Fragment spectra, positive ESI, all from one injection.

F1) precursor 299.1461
> 70 %: m/z 299.146 [C13H24NaO6+ (precursor)]
10–30 %: m/z 87.044 [C4H7O2+], 89.060 [C4H9O2+], 281.136 [C13H22NaO5+ (loss of H2O)]
≤ 10 %: m/z 133.086 [C6H13O3+], 136.076, 177.112 [C8H17O4+], 193.022, 210.049, 236.028, 239.063, 241.016, 251.125 [C12H20NaO4+ (loss of CH4O2)], 259.027, 280.118, 282.070, 282.138, 283.175
Annotation: C13H24NaO6+; most likely C13H24O6 as [M+Na]+. No structure assigned. This scan alone may not settle the call. (p = 0.86). Retention 1.5 min.

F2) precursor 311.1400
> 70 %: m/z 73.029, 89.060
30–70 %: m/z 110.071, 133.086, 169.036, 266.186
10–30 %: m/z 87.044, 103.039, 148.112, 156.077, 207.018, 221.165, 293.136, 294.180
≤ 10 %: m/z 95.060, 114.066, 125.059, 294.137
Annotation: Small ions: 148.112 C10H14N+, 103.039 C4H7O3+, 95.060 C5H7N2+, 89.060 C4H9O2+, 87.044 C4H7O2+, 73.029 C3H5O2+. Often a marker: 89.060 (polyethylene glycol unit); isomers are possible. Retention 1.5 min.

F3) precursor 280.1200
> 70 %: m/z 136.076 [C8H10NO+], 174.076 [C7H12NO4+]
30–70 %: m/z 107.049 [C7H7O+], 178.086 [C10H12NO2+], 280.118 [C14H18NO5+ (precursor)]
10–30 %: m/z 57.034 [C3H5O+], 76.040 [C2H6NO2+], 86.060 [C4H8NO+], 87.044 [C4H7O2+], 100.039 [C4H6NO2+], 103.039 [C4H7O3+], 132.066 [C5H10NO3+], 149.023 [C8H5O3+], 186.076 [C8H12NO4+ (loss of C6H6O)], 221.081 [C12H13O4+ (loss of C2H5NO)]
≤ 10 %: m/z 89.060 [C4H9O2+], 137.079, 240.018
Annotation: C14H18NO5+; most likely C14H17NO5 as [M+H]+. No structure assigned. (p = 0.74). Retention 1.4 min.

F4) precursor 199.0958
> 70 %: m/z 95.049 [C6H7O+], 128.951, 154.086, 181.086 [C10H13O3+ (loss of H2O)]
30–70 %: m/z 74.097, 99.044 [C5H7O2+], 135.081 [C9H11O+ (loss of CH2O2 + H2O)], 146.961, 153.091 [C9H13O2+ (loss of CH2O2)], 158.962, 163.075 [C10H11O2+ (loss of 2 H2O)]
10–30 %: m/z 93.070 [C7H9+], 97.065 [C6H9O+], 111.080 [C7H11O+ (loss of C3H4O3)], 121.065 [C8H9O+ (loss of C2H6O3)], 135.945, 139.075 [C8H11O2+ (loss of C2H4O2)], 199.096 [C10H15O4+ (precursor)]
Annotation: C10H15O4+; most likely C10H14O4 as [M+H]+. No structure assigned. (p = 0.93). Retention 1.4 min.
Possible structures for C10H14O4 [M+H]+ (probability): 1-(2-methyl-5-oxooxolan-2-yl)pentane-1,4-dione, CC(=O)CCC(=O)C1(C)CCC(=O)O1 35%; 2-(3-carboxy-2-hydroxypropyl)-3-methyl-2-cyclopentenone, CC1=C(CC(O)CC(=O)O)C(=O)CC1 6%; Stagonolide d, CC1OC(=O)CCC(O)C=CC2OC12 4%; none of these 55%

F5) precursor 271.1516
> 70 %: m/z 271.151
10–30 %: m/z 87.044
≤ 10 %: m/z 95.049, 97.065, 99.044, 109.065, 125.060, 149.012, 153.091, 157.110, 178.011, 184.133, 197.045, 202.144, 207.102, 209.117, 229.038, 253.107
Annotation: Small ions: 87.044 C4H7O2+. Retention 1.4 min.

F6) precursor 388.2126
> 70 %: m/z 89.060, 133.086
30–70 %: m/z 140.069, 227.092 [C11H15O5+]
10–30 %: m/z 149.012, 155.070 [C8H11O3+], 163.076 [C10H11O2+], 177.007, 177.112, 371.228
≤ 10 %: m/z 86.097 [C5H12N+], 209.081 [C11H13O4+], 229.039, 315.250
Annotation: Best ion formula, uncertain: C22H30NO5+. This scan alone may not settle the call. (p = 0.67). Retention 1.5 min.

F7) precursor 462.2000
> 70 %: m/z 389.112
30–70 %: m/z 89.060 [C4H9O2+], 129.055 [C6H9O3+], 184.016, 346.069, 462.199 [C20H32NO11+ (precursor)]
10–30 %: m/z 81.034 [C5H5O+], 99.044 [C5H7O2+], 133.065 [C9H9O+], 133.086 [C6H13O3+], 140.068, 167.070 [C9H11O3+], 205.086 [C12H13O3+], 227.058 [C13H9NO3+•], 235.096 [C13H15O4+], 265.107 [C14H17O5+], 283.175 [C12H27O7+], 390.113
Annotation: Best ion formula, uncertain: C20H32NO11+. This scan alone may not settle the call. (p = 0.78). Retention 1.4 min.

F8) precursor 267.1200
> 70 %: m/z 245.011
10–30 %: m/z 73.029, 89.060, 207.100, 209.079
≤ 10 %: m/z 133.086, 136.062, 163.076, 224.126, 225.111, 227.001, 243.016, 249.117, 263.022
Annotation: Neutral losses: C2H4O2 to 207.100. Small ions: 89.060 C4H9O2+, 73.029 C3H5O2+. Often a marker: 89.060 (polyethylene glycol unit); isomers are possible. Retention 1.4 min.

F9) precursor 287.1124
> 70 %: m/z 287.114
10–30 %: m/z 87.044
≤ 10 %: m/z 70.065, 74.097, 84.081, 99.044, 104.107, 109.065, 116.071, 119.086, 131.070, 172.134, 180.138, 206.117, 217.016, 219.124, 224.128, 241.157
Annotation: Small ions: 119.086 C9H11+, 116.071 C5H10NO2+, 109.065 C7H9O+, 104.107 C5H14NO+, 87.044 C4H7O2+, 84.081 C5H10N+, 74.097 C4H12N+, 70.065 C4H8N+. Often a marker: 70.065 (proline immonium); isomers are possible. Retention 1.4 min.

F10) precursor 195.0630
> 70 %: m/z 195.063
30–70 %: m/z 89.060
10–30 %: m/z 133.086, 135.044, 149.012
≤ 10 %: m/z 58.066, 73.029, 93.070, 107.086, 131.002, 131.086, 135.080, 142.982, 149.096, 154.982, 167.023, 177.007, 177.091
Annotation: Best ion formula, uncertain: C8H12NaO4+. Retention 1.4 min.

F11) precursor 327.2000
> 70 %: m/z 89.060 [C4H9O2+]
30–70 %: m/z 133.086 [C6H13O3+], 156.077
10–30 %: m/z 73.029 [C3H5O2+], 87.044 [C4H7O2+], 95.060, 110.071, 154.098, 177.112 [C8H17O4+], 248.176, 283.175 [C12H27O7+ (loss of C2H4O)]
≤ 10 %: m/z 85.029 [C4H5O2+], 90.063, 98.984, 112.087, 246.159
Annotation: Tentatively heptaethylene glycol, OCCOCCOCCOCCOCCOCCOCCO (C14H30O8, [M+H]+). Class: Organooxygen compounds. (p = 0.55). Retention 1.4 min.
Possible structures for C14H30O8 [M+H]+ (probability): heptaethylene glycol, OCCOCCOCCOCCOCCOCCOCCO 55%; none of these 45%

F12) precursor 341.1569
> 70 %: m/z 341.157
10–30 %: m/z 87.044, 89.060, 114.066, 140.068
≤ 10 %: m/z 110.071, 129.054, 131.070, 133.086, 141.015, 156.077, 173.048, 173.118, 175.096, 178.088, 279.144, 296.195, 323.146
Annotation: Neutral losses: H2O to 323.146. Small ions: 89.060 C4H9O2+, 87.044 C4H7O2+. Often a marker: 89.060 (polyethylene glycol unit); isomers are possible. Retention 1.4 min.

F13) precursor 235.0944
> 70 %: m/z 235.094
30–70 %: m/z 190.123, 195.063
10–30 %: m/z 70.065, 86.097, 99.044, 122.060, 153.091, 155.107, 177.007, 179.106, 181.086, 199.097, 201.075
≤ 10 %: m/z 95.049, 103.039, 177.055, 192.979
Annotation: Small ions: 155.107 C9H15O2+, 103.039 C4H7O3+, 86.097 C5H12N+, 70.065 C4H8N+. Often a marker: 86.097 (leucine or isoleucine immonium), 70.065 (proline immonium); isomers are possible. Retention 1.4 min.

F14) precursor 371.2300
> 70 %: m/z 89.060 [C4H9O2+ (piece *CCOCCO)]
30–70 %: m/z 132.081, 133.086 [C6H13O3+ (piece *CCOCCOCCO)]
10–30 %: m/z 73.029 [C3H5O2+], 91.058, 129.055 [C6H9O3+], 140.068, 177.113 [C8H17O4+ (piece *CCOCCOCCOCCO)], 178.086, 324.144, 327.202 [C14H31O8+ (loss of C2H4O)]
≤ 10 %: m/z 87.044 [C4H7O2+], 106.065, 213.110, 272.202, 285.010, 325.147, 326.136
Annotation: [M+H]+ of C16H34O9, probably Octaethylene glycol, OCCOCCOCCOCCOCCOCCOCCOCCO. This scan alone may not settle the call. (p = 0.77). Retention 1.5 min.
Possible structures for C16H34O9 [M+H]+ (probability): Octaethylene glycol, OCCOCCOCCOCCOCCOCCOCCOCCO 77%; none of these 23%

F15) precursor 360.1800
> 70 %: m/z 102.091, 163.075 [C10H11O2+]
30–70 %: m/z 86.097, 105.034 [C7H5O+]
10–30 %: m/z 123.117 [C9H15+], 140.047 [C7H8O3+•], 155.070 [C8H11O3+], 199.060 [C9H11O5+], 199.180, 268.026
≤ 10 %: m/z 137.060 [C8H9O2+], 149.060 [C9H9O2+], 164.078, 181.049 [C9H9O4+], 200.128 [C10H18NO3+], 227.176, 287.044, 301.048
Annotation: Best ion formula, uncertain: C20H26NO5+. (p = 0.62). Retention 1.4 min.

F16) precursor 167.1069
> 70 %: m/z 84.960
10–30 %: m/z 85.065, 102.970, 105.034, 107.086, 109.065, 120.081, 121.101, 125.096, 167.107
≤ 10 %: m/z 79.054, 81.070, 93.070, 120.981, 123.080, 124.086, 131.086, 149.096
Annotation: Neutral losses: C2H2O to 125.096, CH2O2 to 121.101, C2H4O2 to 107.086. Small ions: 121.101 C9H13+, 120.081 C8H10N+, 107.086 C8H11+, 93.070 C7H9+, 81.070 C6H9+, 79.054 C6H7+. Often a marker: 120.081 (phenylalanine immonium); isomers are possible. Retention 1.4 min.

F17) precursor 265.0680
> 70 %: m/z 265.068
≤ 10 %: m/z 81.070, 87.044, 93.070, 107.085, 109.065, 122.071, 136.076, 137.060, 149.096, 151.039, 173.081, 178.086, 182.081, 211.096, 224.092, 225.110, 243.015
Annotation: Small ions: 107.085 C8H11+, 93.070 C7H9+, 87.044 C4H7O2+, 81.070 C6H9+. Retention 1.4 min.

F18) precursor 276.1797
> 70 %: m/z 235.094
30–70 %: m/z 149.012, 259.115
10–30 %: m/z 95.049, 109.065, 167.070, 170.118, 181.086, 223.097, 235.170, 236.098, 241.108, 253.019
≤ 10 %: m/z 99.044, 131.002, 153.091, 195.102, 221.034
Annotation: The ion is C13H26NO5+. This scan alone may not settle the call. Some main peaks are unassigned, so the spectrum may be mixed. Retention 1.4 min.

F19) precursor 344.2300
> 70 %: m/z 105.034 [C7H5O+], 163.075 [C10H11O2+]
30–70 %: m/z 87.044 [C4H7O2+], 89.060 [C4H9O2+ (piece *CCOCCO)], 133.086 [C6H13O3+ (piece *CCOCCOCCO)]
10–30 %: m/z 70.066, 136.076, 164.079, 175.096 [C8H15O4+], 175.119, 182.027, 280.117, 327.201 [C14H31O8+ (loss of NH3)]
≤ 10 %: m/z 116.070, 130.098, 174.076 [C7H12NO4+], 177.112 [C8H17O4+ (piece *CCOCCOCCOCCO)], 178.087 [C10H12NO2+]
Annotation: [M+NH4]+ of C14H30O8, probably heptaethylene glycol, OCCOCCOCCOCCOCCOCCOCCO. (p = 0.70). Retention 1.4 min.
Possible structures for C14H30O8 [M+NH4]+ (probability): heptaethylene glycol, OCCOCCOCCOCCOCCOCCOCCO 70%; none of these 30%

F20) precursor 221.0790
> 70 %: m/z 221.079 [C10H14NaO4+ (precursor)]
10–30 %: m/z 58.066, 97.065 [C6H9O+], 119.049 [C8H7O+], 125.060 [C7H9O2+ (loss of C3H5NaO2)], 143.070 [C7H11O3+ (loss of C3H3NaO)], 163.039, 167.107, 178.123
≤ 10 %: m/z 85.065 [C5H9O+], 87.044 [C4H7O2+], 90.977, 91.054 [C7H7+], 99.044 [C5H7O2+], 111.081 [C7H11O+], 133.064 [C9H9O+ (loss of CH5NaO3)], 135.044 [C8H7O2+ (loss of C2H7NaO2)], 163.075 [C10H11O2+ (loss of H3NaO2)]
Annotation: C10H14NaO4+; most likely C10H14O4 as [M+Na]+. No structure assigned. (p = 0.74). Retention 1.4 min.
Possible structures for C10H14O4 [M+Na]+ (probability): Guaifenesin, COc1ccccc1OCC(O)CO 17%; none of these 83%

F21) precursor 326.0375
> 70 %: m/z 326.037 [C11H12N5O3S2+ (precursor)]
30–70 %: m/z 233.037, 261.031 [C10H7N5O2S+•], 308.027 [C11H10N5O2S2+ (loss of H2O)]
10–30 %: m/z 89.060, 133.086, 232.029 [C9H6N5OS+ (loss of C2H6O2S)], 246.044 [C10H8N5OS+ (loss of CH4O2S)], 260.024 [C10H6N5O2S+ (loss of CH6OS)], 295.019 [C10H9N5O2S2+•], 309.029
≤ 10 %: m/z 87.044 [C4H7O2+], 234.043, 262.037, 265.007, 279.024 [C10H9N5OS2+•], 279.995 [C9H6N5O2S2+ (loss of C2H6O)], 280.031 [C10H10N5OS2+ (loss of CH2O2)]
Annotation: [M+H]+ of C11H11N5O3S2, probably Urothion, CSc1c(C(O)CO)sc2nc3nc(N)[nH]c(=O)c3nc12. Class: Pteridines and derivatives. (p = 0.75). Retention 1.5 min.
Possible structures for C11H11N5O3S2 [M+H]+ (probability): Urothion, CSc1c(C(O)CO)sc2nc3nc(N)[nH]c(=O)c3nc12 75%; none of these 25%

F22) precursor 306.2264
> 70 %: m/z 95.049 [C6H7O+], 153.091 [C9H13O2+]
30–70 %: m/z 99.044 [C5H7O2+], 225.149 [C13H21O3+ (loss of C2H11NO2)]
10–30 %: m/z 83.049 [C5H7O+], 85.029 [C4H5O2+], 87.044 [C4H7O2+], 109.065 [C7H9O+], 127.039 [C6H7O3+], 149.096 [C10H13O+], 171.102, 184.043, 207.137 [C13H19O2+ (loss of C2H13NO3)], 243.159 [C13H23O4+ (loss of C2H9NO)], 253.145
≤ 10 %: m/z 123.081 [C8H11O+], 154.095, 260.128
Annotation: Best ion formula, uncertain: C15H32NO5+. (p = 0.69). Retention 1.5 min.

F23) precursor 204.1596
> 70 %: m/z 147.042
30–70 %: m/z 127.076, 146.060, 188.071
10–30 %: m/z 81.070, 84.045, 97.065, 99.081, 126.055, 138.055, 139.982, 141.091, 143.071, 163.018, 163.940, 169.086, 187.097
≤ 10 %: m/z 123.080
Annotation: Best ion formula, uncertain: C10H22NO3+. Some main peaks are unassigned, so the spectrum may be mixed. Retention 1.4 min.

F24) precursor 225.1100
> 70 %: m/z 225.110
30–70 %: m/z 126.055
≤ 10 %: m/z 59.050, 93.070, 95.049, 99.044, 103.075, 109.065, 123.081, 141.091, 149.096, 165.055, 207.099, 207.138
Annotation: Best ion formula, uncertain: C10H18NaO4+. This scan alone may not settle the call. Retention 1.5 min.

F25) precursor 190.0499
> 70 %: m/z 162.055 [C9H8NO2+ (loss of CO)], 190.050 [C10H8NO3+ (precursor)]
10–30 %: m/z 163.059
≤ 10 %: m/z 137.060, 139.982, 167.977, 173.081
Annotation: C10H8NO3+; most likely C10H7NO3 as [M+H]+. No structure assigned. This scan alone may not settle the call. (p = 0.87). Retention 1.5 min.
Possible structures for C10H7NO3 [M+H]+ (probability): Kynurenic acid, O=C(O)c1cc(=O)c2ccccc2[nH]1 29%; (8-hydroxyquinolin-2-yl) formate, O=COc1ccc2cccc(O)c2n1 12%; (4-oxo-1H-quinolin-2-yl) formate, O=COc1cc(=O)c2ccccc2[nH]1 4%; none of these 55%

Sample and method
Sample origin: Homo sapiens
Mass spectrometer: Q Exactive
Method: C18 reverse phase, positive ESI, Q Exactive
Material: feces
Time: day 3
Extract: ethanol-water (9:1)
Repository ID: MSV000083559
